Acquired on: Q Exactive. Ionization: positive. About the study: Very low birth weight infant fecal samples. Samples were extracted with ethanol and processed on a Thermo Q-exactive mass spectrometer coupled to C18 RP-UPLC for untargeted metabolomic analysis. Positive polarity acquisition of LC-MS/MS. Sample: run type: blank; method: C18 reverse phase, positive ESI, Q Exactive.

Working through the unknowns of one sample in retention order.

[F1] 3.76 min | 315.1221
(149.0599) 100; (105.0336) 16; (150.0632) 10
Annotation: Likely Diethylene glycol dibenzoate, O=C(OCCOCCOC(=O)c1ccccc1)c1ccccc1 (C18H18O5, [M+H]+). (p = 0.84).
Annotated peaks: 105.0336: C7H5O+ benzoyl; 149.0599: C9H9O2+ (piece *CCOC(=O)c1ccccc1)
Possible structures for C18H18O5 [M+H]+ (probability): 0.84 Diethylene glycol dibenzoate, O=C(OCCOCCOC(=O)c1ccccc1)c1ccccc1; 0.16 not listed

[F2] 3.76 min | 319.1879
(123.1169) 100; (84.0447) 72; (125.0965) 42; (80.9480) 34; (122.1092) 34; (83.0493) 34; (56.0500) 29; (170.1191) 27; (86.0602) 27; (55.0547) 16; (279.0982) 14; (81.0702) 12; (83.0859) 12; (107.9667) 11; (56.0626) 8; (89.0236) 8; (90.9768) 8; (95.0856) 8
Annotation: Small ions: 125.0965 C8H13O+, 123.1169 C9H15+, 95.0856 C7H11+, 89.0236 C3H5O3+, 86.0602 C4H8NO+, 84.0447 C4H6NO+, 83.0859 C6H11+, 83.0493 C5H7O+, 81.0702 C6H9+, 56.0500 C3H6N+, 55.0547 C4H7+.

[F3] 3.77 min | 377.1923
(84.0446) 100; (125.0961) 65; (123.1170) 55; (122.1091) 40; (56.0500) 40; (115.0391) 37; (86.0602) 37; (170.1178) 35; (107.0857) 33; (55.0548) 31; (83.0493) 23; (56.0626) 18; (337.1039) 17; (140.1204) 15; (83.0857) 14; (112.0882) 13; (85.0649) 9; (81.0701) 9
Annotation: Formula candidates: C16H29N2O8+, score 0.24. Small ions: 170.1178 C9H16NO2+, 123.1170 C9H15+, 115.0391 C5H7O3+, 107.0857 C8H11+, 86.0602 C4H8NO+, 85.0649 C5H9O+, 84.0446 C4H6NO+, 83.0857 C6H11+, 83.0493 C5H7O+, 81.0701 C6H9+, 56.0500 C3H6N+, 55.0548 C4H7+.

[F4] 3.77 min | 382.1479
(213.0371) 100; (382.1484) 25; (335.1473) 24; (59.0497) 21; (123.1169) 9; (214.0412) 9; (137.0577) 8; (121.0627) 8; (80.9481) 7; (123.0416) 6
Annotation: Tentative composition C16H25NNaO8+. (p = 0.64).
Annotated peaks: 59.0497: C3H7O+; 121.0627: C6H10NaO+; 123.0416: C5H8NaO2+; 123.1169: C9H15+; 137.0577: C6H10NaO2+; 213.0371: C7H10NaO6+ (C9H15NO2 lost); 382.1484: precursor

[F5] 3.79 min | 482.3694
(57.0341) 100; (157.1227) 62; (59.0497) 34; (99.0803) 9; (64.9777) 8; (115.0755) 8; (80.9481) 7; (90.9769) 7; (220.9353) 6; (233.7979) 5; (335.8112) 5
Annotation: Ion C24H52NO8+, likely [M+NH4]+ of C24H48O8; structure open. Likely class: Organooxygen compounds. (p = 0.84).
Annotated peaks: 57.0341: C3H5O+; 59.0497: C3H7O+; 99.0803: C6H11O+; 115.0755: C6H11O2+; 157.1227: C9H17O2+
Possible structures for C24H48O8 [M+NH4]+ (probability): 0.22 C=CCOCC(C)OCC(C)OCC(C)OCC(C)OCC(C)OCC(C)OCC(C)O (in silico); 0.78 not listed

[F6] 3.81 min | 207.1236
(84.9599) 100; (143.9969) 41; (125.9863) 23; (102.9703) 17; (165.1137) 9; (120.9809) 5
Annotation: Tentative composition C10H15N4O+. The call may need more than this one scan. Some main peaks are unassigned, so the spectrum may be mixed.

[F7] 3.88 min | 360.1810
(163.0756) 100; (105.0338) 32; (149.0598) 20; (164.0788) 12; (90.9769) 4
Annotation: Ion C20H26NO5+, likely [M+NH4]+ of C20H22O5; structure open. This scan alone may not settle the call. (p = 0.83).
Annotated peaks: 105.0338: C7H5O+; 149.0598: C9H9O2+; 163.0756: C10H11O2+ (C10H15NO3 lost)
Possible structures for C20H22O5 [M+NH4]+ (probability): 0.25 Di(propylene glycol) dibenzoate, CC(COCC(C)OC(=O)c1ccccc1)OC(=O)c1ccccc1; 0.11 2-(2-benzoyloxypropoxy)propyl benzoate, CC(COC(=O)c1ccccc1)OCC(C)OC(=O)c1ccccc1; 0.08 3-(3-benzoyloxypropoxy)propyl benzoate, O=C(OCCCOCCCOC(=O)c1ccccc1)c1ccccc1; 0.04 2-(1-benzoyloxypropan-2-yloxy)propyl benzoate, CC(COC(=O)c1ccccc1)OC(C)COC(=O)c1ccccc1; 0.52 not listed

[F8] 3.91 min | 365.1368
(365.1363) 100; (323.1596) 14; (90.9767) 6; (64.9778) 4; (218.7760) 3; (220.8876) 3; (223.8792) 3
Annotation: Tentative composition C20H22NaO5+. Another ion of the same compound would help confirm this.

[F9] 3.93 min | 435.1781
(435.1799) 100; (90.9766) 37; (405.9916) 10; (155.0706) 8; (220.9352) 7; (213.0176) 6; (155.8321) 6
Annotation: Tentative composition C24H28NaO6+. Another ion of the same compound would help confirm this.

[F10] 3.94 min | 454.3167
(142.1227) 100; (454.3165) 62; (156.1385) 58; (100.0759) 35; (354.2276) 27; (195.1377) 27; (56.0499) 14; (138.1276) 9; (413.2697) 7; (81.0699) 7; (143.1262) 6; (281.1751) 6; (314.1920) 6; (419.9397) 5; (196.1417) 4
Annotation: Ion C25H44NO6+, likely [M+H]+ of C25H43NO6; structure open. (p = 0.77).
Annotated peaks: 56.0499: C3H6N+; 81.0699: C6H9+; 100.0759: C5H10NO+; 138.1276: C9H16N+; 142.1227: C8H16NO+; 156.1385: C9H18NO+; 195.1377: C12H19O2+; 281.1751: C16H25O4+ (C9H19NO2 lost); 354.2276: C19H32NO5+ (C6H12O lost); 454.3165: precursor

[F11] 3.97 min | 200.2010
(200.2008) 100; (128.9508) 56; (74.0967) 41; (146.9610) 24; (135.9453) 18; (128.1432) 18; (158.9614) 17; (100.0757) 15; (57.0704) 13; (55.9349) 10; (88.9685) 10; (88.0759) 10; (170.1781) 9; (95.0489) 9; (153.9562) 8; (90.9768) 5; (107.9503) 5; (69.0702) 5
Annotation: Ion C12H26NO+, likely [M+H]+ of C12H25NO; structure open.

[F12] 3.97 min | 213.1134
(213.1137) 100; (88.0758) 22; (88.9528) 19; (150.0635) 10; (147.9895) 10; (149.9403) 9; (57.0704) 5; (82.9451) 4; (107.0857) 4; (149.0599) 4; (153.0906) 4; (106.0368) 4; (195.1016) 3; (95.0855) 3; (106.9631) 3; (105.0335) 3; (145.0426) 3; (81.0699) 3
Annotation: Small ions: 107.0857 C8H11+, 95.0855 C7H11+, 81.0699 C6H9+, 57.0704 C4H9+.

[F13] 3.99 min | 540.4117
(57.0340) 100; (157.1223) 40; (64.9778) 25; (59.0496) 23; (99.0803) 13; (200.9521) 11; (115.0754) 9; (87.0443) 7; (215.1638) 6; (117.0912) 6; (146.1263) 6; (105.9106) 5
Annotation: Ion C27H58NO9+, likely [M+NH4]+ of C27H54O9; structure open. Likely class: Organooxygen compounds. This scan alone may not settle the call. (p = 0.83).
Annotated peaks: 57.0340: C3H5O+; 59.0496: C3H7O+; 87.0443: C4H7O2+; 99.0803: C6H11O+; 115.0754: C6H11O2+; 117.0912: C6H13O2+; 157.1223: C9H17O2+; 215.1638: C12H23O3+
Possible structures for C27H54O9 [M+NH4]+ (probability): 0.16 C=CCOCC(C)OCC(C)OCC(C)OCC(C)OCC(C)OCC(C)OCC(C)OCC(C)O (in silico); 0.84 not listed

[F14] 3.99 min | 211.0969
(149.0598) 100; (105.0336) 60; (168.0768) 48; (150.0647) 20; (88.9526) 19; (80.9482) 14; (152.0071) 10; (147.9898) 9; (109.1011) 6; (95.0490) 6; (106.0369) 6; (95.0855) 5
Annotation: Likely 2-(2-Hydroxyethoxy)ethyl benzoate, O=C(OCCOCCO)c1ccccc1 (C11H14O4, [M+H]+). Likely class: Benzene and substituted derivatives. (p = 0.73).
Annotated peaks: 95.0490: C6H7O+ (C5H8O3 lost); 95.0855: C7H11+ (C4H4O4 lost); 105.0336: C7H5O+ benzoyl; 109.1011: C8H13+ (C3H2O4 lost); 149.0598: C9H9O2+ (piece *CCOC(=O)c1ccccc1)
Possible structures for C11H14O4 [M+H]+ (probability): 0.73 2-(2-Hydroxyethoxy)ethyl benzoate, O=C(OCCOCCO)c1ccccc1; 0.27 not listed

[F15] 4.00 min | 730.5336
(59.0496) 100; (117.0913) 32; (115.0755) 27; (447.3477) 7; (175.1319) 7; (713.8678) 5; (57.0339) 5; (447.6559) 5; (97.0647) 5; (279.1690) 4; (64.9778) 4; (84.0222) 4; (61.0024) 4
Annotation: Tentative composition C36H76NO13+. (p = 0.67).
Annotated peaks: 57.0339: C3H5O+; 59.0496: C3H7O+; 97.0647: C6H9O+; 115.0755: C6H11O2+; 117.0913: C6H13O2+
Possible structures for C36H72O13 [M+NH4]+ (probability): 0.12 CC(O)COC(C)COC(C)COC(C)COC(C)COC(C)COC(C)COC(C)COC(C)COC(C)COC(C)COCC1CO1 (in silico); 0.88 not listed

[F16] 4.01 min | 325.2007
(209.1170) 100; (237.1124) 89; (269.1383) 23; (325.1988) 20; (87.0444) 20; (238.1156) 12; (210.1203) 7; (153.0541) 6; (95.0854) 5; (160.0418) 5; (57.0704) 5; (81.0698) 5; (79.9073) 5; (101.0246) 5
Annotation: Ion C18H29O5+, likely [M+H]+ of C18H28O5; structure open. (p = 0.80).
Annotated peaks: 57.0704: C4H9+; 81.0698: C6H9+; 87.0444: C4H7O2+; 95.0854: C7H11+; 153.0541: C8H9O3+ (C10H20O2 lost); 209.1170: C12H17O3+ (C6H12O2 lost); 237.1124: C13H17O4+ (C5H12O lost); 269.1383: C14H21O5+ (C4H8 lost); 325.1988: precursor

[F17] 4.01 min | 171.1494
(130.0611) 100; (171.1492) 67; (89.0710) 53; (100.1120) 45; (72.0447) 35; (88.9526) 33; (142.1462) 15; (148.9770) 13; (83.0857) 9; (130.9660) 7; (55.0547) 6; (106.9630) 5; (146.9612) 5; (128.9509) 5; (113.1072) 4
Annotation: Ion C9H19N2O+, likely [M+H]+ of C9H18N2O; structure open. (p = 0.81).
Annotated peaks: 55.0547: C4H7+ (C5H12N2O lost); 72.0447: C3H6NO+ (C6H13N lost); 83.0857: C6H11+ (C3H8N2O lost); 89.0710: C3H9N2O+ (C6H10 lost); 100.1120: C6H14N+ (C3H5NO lost); 113.1072: C6H13N2+ (C3H6O lost); 171.1492: precursor
Possible structures for C9H18N2O [M+H]+ (probability): 0.25 2-amino-N-cyclohexylpropanamide, CC(N)C(=O)NC1CCCCC1; 0.12 1-Cyclohexyl-3-ethylurea, CCNC(=O)NC1CCCCC1; 0.63 not listed

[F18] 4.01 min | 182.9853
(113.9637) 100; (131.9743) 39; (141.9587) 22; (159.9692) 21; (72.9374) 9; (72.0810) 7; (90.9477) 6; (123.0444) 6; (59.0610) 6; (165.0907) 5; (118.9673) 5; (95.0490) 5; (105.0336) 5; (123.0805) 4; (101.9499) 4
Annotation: Likely inorganic or metal-containing ion. (p = 0.80)

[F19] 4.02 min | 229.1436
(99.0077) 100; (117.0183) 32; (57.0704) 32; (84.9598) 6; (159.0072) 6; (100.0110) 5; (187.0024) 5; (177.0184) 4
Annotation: Ion C12H21O4+, likely [M+H]+ of C12H20O4; structure open. Likely class: Fatty Acyls. This scan alone may not settle the call. (p = 0.92).
Annotated peaks: 57.0704: C4H9+ (C8H12O4 lost); 99.0077: C4H3O3+ (C8H18O lost); 117.0183: C4H5O4+ (C8H16 lost)
Possible structures for C12H20O4 [M+H]+ (probability): 0.07 bis(2-methylpropyl) (E)-but-2-enedioate, CC(C)COC(=O)C=CC(=O)OCC(C)C; 0.05 Dibutyl maleate, CCCCOC(=O)C=CC(=O)OCCCC; 0.88 not listed

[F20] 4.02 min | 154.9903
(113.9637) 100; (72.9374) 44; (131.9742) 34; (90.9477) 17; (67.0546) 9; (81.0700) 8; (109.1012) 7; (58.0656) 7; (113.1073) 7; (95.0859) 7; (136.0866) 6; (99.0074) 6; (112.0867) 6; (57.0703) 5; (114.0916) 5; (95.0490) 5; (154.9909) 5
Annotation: Likely inorganic or metal-containing ion. (p = 0.80)

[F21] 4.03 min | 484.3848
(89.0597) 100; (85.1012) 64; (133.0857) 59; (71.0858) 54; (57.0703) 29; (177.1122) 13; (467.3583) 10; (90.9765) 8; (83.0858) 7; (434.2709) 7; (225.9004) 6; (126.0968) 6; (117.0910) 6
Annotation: [M+NH4]+ of C24H50O8; a weak lead is CCCCCCCCCCOCCOCCOCCOCCOCCOCCOCCO or something close to it. (p = 0.69).
Annotated peaks: 57.0703: C4H9+; 71.0858: C5H11+; 83.0858: C6H11+; 85.1012: C6H13+; 89.0597: C4H9O2+; 117.0910: C6H13O2+; 133.0857: C6H13O3+; 177.1122: C8H17O4+; 467.3583: C24H51O8+ (NH3 lost)
Possible structures for C24H50O8 [M+NH4]+ (probability): 0.69 CCCCCCCCCCOCCOCCOCCOCCOCCOCCOCCO; 0.31 not listed

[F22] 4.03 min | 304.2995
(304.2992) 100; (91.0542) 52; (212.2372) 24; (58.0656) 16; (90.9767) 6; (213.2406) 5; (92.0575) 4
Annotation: [M]+ of C21H38N; a weak lead is Benzododecinium, CCCCCCCCCCCC[N+](C)(C)Cc1ccccc1 or something close to it. (p = 0.59).
Annotated peaks: 58.0656: C3H8N+; 91.0542: C7H7+; 212.2372: C14H30N+ (C7H8 lost); 304.2992: precursor
Possible structures for C21H38N [M]+ (probability): 0.59 Benzododecinium, CCCCCCCCCCCC[N+](C)(C)Cc1ccccc1; 0.41 not listed

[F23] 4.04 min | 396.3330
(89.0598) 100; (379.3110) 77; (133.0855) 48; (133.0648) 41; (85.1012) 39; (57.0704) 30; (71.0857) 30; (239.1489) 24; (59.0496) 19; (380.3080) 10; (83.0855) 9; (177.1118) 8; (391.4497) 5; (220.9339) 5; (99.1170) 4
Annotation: [M+NH4]+ of C20H42O6; a weak lead is 2-[2-[2-[2-(2-decoxyethoxy)ethoxy]ethoxy]ethoxy]ethanol, CCCCCCCCCCOCCOCCOCCOCCOCCO or something close to it. (p = 0.50).
Annotated peaks: 57.0704: C4H9+; 59.0496: C3H7O+; 71.0857: C5H11+; 83.0855: C6H11+; 85.1012: C6H13+; 89.0598: C4H9O2+; 99.1170: C7H15+; 133.0648: C9H9O+; 133.0855: C6H13O3+; 177.1118: C8H17O4+; 239.1489: C10H23O6+ (C10H23N lost)
Possible structures for C20H42O6 [M+NH4]+ (probability): 0.50 2-[2-[2-[2-(2-decoxyethoxy)ethoxy]ethoxy]ethoxy]ethanol, CCCCCCCCCCOCCOCCOCCOCCOCCO; 0.06 CCCCC(C)CCCCOCCOCCOCCOCCOCCO; 0.05 CCCCCCC(C)CCOCCOCCOCCOCCOCCO; 0.04 CC(C)CCCCCCCOCCOCCOCCOCCOCCO; 0.04 CCCCCC(C)CCCOCCOCCOCCOCCOCCO; 0.31 not listed

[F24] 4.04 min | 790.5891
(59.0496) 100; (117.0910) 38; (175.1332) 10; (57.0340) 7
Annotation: Likely CC(O)COC(C)COC(C)COC(C)COC(C)COC(C)COC(C)COC(C)COC(C)COC(C)COC(C)COC(C)COC(C)CO (C39H80O14, [M+NH4]+). Likely class: Organooxygen compounds. (p = 0.77).
Annotated peaks: 57.0340: C3H5O+; 59.0496: C3H7O+; 117.0910: C6H13O2+; 175.1332: C9H19O3+
Possible structures for C39H80O14 [M+NH4]+ (probability): 0.77 CC(O)COC(C)COC(C)COC(C)COC(C)COC(C)COC(C)COC(C)COC(C)COC(C)COC(C)COC(C)COC(C)CO; 0.23 not listed

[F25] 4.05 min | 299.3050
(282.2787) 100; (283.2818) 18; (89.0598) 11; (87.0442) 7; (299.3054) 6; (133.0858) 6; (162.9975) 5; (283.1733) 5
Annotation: Ion C18H39N2O+, likely [M+H]+ of C18H38N2O; structure open. (p = 0.83).
Annotated peaks: 282.2787: C18H36NO+ (NH3 lost); 299.3054: precursor
Possible structures for C18H38N2O [M+H]+ (probability): 0.25 N-(2-aminoethyl)hexadecanamide, CCCCCCCCCCCCCCCC(=O)NCCN; 0.08 CCCCCCCCCCCCCCC(=O)NCCCN (in silico); 0.67 not listed
